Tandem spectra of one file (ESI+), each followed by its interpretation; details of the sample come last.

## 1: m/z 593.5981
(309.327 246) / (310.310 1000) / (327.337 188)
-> Ion formula C38H77N2O2+; adduct and structure open. Elutes at 1681 s.

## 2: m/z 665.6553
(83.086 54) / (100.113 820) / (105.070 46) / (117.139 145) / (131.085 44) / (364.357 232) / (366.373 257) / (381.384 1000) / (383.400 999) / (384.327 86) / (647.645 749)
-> Likely formula C42H84N2O3 ([M+H]+, ion C42H85N2O3+). Elutes at 1683 s.

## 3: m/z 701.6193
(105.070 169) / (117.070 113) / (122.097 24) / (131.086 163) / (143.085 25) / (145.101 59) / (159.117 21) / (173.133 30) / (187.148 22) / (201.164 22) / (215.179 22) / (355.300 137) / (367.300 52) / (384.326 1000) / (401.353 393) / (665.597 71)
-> Ion formula probably C44H81N2O4+. Class: Fatty Acyls. Estimated probability 0.67. Elutes at 1684 s.
Peak assignments: 367.300: C26H39O+; 145.101: C11H13+; 131.086: C10H11+; 117.070: C9H9+; 105.070: C8H9+
Structure candidates for C44H80N2O4 [M+H]+, most likely first: CCCCCCC(O)CCCCCCCCCCC(=O)NCc1cccc(CNC(=O)CCCCCCCCCCC(O)CCCCCC)c1 42%; none of these 58%

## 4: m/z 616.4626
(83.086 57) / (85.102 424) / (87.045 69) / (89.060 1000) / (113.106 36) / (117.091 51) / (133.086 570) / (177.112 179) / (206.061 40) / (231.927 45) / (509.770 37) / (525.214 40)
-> [M+NH4]+ of C30H62O11; a weak lead is CCCCCCCCCCOCCOCCOCCOCCOCCOCCOCCOCCOCCOCCO or something close to it. Class: Organooxygen compounds. Estimated probability 0.52. Elutes at 1684 s.
Peak assignments: 177.112: C8H17O4+; 133.086: C6H13O3+; 117.091: C6H13O2+; 89.060: C4H9O2+; 87.045: C4H7O2+; 85.102: C6H13+; 83.086: C6H11+
Structure candidates for C30H62O11 [M+NH4]+, most likely first: CCCCCCCCCCOCCOCCOCCOCCOCCOCCOCCOCCOCCOCCO 37%; none of these 63%

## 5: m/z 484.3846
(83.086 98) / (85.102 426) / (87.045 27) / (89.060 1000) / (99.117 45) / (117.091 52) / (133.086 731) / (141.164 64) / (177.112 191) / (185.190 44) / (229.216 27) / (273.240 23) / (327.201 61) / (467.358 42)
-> [M+NH4]+ of C24H50O8; a weak lead is CCCCCCCCCCOCCOCCOCCOCCOCCOCCOCCO or something close to it. Class: Organooxygen compounds. Estimated probability 0.54. Elutes at 1685 s.
Peak assignments: 141.164: C10H21+; 133.086: C6H13O3+; 117.091: C6H13O2+; 99.117: C7H15+; 89.060: C4H9O2+; 85.102: C6H13+; 83.086: C6H11+
Structure candidates for C24H50O8 [M+NH4]+, most likely first: CCCCCCCCCCOCCOCCOCCOCCOCCOCCOCCO 54%; none of these 46%

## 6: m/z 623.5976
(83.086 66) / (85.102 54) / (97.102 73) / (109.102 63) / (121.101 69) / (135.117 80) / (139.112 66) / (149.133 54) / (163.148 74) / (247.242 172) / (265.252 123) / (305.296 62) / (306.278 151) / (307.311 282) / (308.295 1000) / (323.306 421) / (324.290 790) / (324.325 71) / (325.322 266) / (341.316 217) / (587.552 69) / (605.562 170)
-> By mass alone: 149.133 C11H17+, 139.112 C9H15O+, 135.117 C10H15+, 121.101 C9H13+, 109.102 C8H13+, 97.102 C7H13+, 85.102 C6H13+, 83.086 C6H11+. Elutes at 1684 s.

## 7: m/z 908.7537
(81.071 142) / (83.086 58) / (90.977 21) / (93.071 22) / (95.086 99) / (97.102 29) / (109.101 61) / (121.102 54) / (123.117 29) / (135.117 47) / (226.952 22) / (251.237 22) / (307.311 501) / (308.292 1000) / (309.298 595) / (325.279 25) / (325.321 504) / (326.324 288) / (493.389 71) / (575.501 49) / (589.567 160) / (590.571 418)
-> By mass alone: 121.102 C9H13+, 109.101 C8H13+, 95.086 C7H11+, 83.086 C6H11+, 81.071 C6H9+. Elutes at 1683 s.

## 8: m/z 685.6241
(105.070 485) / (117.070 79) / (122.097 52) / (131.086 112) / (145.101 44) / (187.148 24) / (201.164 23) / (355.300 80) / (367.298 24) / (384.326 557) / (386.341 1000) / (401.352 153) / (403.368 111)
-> Ion formula probably C44H81N2O3+. Elutes at 1684 s.

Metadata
Sample origin: Homo sapiens
Mass spectrometer: Exactive (Thermo Scientific)
Preparation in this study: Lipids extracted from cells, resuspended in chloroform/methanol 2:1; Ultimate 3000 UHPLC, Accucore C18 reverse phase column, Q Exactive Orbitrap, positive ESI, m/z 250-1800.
Sample metadata: extract: chloroform/methanol; material: hepatoma cells; strain: HepG2; treatment: palmitate
Study: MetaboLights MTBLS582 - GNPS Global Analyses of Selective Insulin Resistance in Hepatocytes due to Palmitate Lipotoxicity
Keywords: Homo sapiens
